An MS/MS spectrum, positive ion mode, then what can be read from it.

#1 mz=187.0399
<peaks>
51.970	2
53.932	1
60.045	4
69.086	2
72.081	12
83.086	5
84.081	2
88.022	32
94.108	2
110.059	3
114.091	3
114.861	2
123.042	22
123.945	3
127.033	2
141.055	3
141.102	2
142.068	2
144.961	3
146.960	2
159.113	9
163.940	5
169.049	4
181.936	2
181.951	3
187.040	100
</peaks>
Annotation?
Composition C6H12NaO3S+; not identified further. Another ion of the same compound would help confirm this. Elutes at 7.3 min.

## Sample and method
Species: Homo sapiens
Preparation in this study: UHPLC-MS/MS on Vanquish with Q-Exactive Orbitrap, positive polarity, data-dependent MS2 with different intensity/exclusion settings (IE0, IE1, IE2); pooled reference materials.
Sample: treatment: vegan diet; material: stool; method: LC-MS/MS positive, data-dependent MS2 setting IE0; extract: wet
Project: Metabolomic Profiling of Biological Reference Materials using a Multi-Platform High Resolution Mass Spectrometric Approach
